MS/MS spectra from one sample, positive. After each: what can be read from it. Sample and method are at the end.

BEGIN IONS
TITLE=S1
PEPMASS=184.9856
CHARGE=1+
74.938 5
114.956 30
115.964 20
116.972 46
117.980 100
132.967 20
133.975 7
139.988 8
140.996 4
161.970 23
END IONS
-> Likely inorganic or metal-containing ion. Confidence 0.80. It comes off at 6.0 min.

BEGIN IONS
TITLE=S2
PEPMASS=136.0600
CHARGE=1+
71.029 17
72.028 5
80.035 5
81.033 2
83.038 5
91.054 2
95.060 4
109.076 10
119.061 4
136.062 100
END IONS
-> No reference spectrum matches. No formula scored well. It comes off at 6.0 min.

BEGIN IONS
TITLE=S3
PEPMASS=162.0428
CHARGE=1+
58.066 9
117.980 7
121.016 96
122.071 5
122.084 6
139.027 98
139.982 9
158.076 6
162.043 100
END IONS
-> Likely calcium adduct ion: CaC2H10N4O2+. Confidence 0.67. It comes off at 6.0 min.

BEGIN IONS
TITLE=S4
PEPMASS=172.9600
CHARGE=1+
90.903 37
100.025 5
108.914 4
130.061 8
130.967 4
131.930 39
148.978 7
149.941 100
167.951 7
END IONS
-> Likely inorganic or metal-containing ion. Confidence 0.80. It comes off at 6.1 min.

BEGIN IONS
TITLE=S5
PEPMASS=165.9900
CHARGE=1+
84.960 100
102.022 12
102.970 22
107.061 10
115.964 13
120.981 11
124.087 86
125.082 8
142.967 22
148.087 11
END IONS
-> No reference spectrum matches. No formula scored well. It comes off at 6.1 min.

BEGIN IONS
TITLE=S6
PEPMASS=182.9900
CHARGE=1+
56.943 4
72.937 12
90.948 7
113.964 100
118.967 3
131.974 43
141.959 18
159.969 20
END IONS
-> Likely inorganic or metal-containing ion. Confidence 0.80. It comes off at 6.1 min.

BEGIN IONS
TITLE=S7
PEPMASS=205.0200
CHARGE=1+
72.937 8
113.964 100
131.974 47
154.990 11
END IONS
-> Likely inorganic or metal-containing ion. Confidence 0.80. It comes off at 6.1 min.

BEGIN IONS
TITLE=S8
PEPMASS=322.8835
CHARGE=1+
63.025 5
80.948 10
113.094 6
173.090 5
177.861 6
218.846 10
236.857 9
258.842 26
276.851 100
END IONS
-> Likely inorganic or metal-containing ion. Confidence 0.80. It comes off at 6.1 min.

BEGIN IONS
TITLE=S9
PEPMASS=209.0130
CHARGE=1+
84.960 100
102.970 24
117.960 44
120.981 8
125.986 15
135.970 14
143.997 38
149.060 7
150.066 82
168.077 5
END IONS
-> Likely inorganic or metal-containing ion. Confidence 0.80. It comes off at 6.1 min.

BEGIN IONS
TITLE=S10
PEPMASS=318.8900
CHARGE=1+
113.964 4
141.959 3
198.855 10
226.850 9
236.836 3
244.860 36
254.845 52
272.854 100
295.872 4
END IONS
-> Likely inorganic or metal-containing ion. Confidence 0.80. It comes off at 6.1 min.

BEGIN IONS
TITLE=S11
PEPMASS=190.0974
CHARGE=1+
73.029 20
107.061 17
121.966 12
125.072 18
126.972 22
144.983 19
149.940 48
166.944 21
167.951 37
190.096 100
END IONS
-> Ion formula C10H12N3O+; adduct and structure open. This scan alone may not settle the call. It comes off at 6.2 min.

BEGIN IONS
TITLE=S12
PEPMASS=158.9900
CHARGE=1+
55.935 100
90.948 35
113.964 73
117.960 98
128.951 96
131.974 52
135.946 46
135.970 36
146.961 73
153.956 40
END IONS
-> Likely inorganic or metal-containing ion. Confidence 0.80. It comes off at 6.2 min.

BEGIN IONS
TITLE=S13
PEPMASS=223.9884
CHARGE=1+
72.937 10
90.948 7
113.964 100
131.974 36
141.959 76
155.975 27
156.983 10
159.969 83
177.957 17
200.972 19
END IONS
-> Likely inorganic or metal-containing ion. Confidence 0.80. It comes off at 6.2 min.

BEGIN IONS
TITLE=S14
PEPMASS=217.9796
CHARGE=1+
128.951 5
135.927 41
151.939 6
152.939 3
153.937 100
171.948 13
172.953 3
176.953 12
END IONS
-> Likely inorganic or metal-containing ion. Confidence 0.80. It comes off at 6.2 min.

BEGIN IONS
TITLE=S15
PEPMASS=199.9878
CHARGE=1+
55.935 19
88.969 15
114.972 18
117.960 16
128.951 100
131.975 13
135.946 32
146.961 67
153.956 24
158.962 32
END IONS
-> Likely inorganic or metal-containing ion. Confidence 0.80. It comes off at 6.2 min.

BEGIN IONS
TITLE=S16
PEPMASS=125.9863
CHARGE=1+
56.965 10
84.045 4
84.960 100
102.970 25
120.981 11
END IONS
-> Likely calcium adduct ion: CaC3H4NO2+. Confidence 0.65. It comes off at 6.2 min.

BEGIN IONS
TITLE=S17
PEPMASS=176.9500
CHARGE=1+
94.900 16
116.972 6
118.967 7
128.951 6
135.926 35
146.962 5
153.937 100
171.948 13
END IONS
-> Likely inorganic or metal-containing ion. Confidence 0.80. It comes off at 6.2 min.

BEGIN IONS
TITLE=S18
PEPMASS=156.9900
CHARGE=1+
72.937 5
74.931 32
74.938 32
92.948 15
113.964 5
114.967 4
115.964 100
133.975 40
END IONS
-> Likely inorganic or metal-containing ion. Confidence 0.80. It comes off at 6.2 min.

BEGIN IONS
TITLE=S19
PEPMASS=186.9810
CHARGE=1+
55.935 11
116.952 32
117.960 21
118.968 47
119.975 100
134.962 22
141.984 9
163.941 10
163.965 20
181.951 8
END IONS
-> Likely inorganic or metal-containing ion. Confidence 0.80. It comes off at 6.2 min.

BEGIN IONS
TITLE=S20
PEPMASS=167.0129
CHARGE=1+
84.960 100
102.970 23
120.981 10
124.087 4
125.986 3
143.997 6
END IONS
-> Likely inorganic or metal-containing ion. Confidence 0.80. It comes off at 6.2 min.

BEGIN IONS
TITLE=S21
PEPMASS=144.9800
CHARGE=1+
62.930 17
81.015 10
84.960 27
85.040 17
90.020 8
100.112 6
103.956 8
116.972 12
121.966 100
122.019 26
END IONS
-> Likely inorganic or metal-containing ion. This scan alone may not settle the call. Confidence 0.78. It comes off at 6.2 min.

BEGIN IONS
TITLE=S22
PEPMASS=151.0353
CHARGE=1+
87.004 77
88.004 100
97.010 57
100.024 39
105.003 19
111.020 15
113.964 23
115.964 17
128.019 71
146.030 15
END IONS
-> Likely magnesium adduct ion: MgC5H7N2O2+. Confidence 0.64. It comes off at 6.2 min.

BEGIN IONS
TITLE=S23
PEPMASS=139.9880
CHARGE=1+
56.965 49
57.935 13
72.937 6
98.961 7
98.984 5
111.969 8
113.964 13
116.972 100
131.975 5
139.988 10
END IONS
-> Likely inorganic or metal-containing ion. Confidence 0.80. It comes off at 6.2 min.

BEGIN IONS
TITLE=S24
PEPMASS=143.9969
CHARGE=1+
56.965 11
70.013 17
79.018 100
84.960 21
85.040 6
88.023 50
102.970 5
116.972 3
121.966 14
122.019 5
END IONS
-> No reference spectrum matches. No formula scored well. It comes off at 6.3 min.

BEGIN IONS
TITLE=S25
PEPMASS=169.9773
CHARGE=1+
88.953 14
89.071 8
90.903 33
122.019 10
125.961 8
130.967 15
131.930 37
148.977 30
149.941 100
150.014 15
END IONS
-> Likely inorganic or metal-containing ion. Confidence 0.80. It comes off at 6.3 min.

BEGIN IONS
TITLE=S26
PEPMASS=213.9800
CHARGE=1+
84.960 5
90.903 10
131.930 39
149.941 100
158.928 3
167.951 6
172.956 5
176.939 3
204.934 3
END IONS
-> Likely inorganic or metal-containing ion. Confidence 0.80. It comes off at 6.3 min.

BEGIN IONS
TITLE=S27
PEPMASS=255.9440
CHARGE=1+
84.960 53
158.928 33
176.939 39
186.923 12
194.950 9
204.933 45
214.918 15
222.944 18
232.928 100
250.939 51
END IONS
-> Likely inorganic or metal-containing ion. Confidence 0.80. It comes off at 6.3 min.

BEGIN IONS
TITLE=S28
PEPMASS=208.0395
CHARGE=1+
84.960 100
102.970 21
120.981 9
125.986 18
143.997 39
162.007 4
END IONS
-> Likely calcium adduct ion: CaC7H10N3O2+. Confidence 0.80. It comes off at 6.3 min.

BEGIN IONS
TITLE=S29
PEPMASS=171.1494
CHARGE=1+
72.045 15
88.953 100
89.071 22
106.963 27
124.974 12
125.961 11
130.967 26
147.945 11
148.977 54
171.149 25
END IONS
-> Ion formula C9H19N2O+; adduct and structure open. This scan alone may not settle the call. Much of the strong signal is not assigned to this ion. It comes off at 6.3 min.

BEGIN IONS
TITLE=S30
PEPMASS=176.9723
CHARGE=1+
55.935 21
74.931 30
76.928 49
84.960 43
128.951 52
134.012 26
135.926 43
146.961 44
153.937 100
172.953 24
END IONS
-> Likely inorganic or metal-containing ion. Confidence 0.80. It comes off at 6.3 min.

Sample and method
Acquired on: Q Exactive
Study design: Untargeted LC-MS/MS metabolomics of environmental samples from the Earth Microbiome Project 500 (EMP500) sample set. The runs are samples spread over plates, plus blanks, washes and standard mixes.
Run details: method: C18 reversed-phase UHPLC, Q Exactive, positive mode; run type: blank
Title: EMP 500 Metabolomics
MassIVE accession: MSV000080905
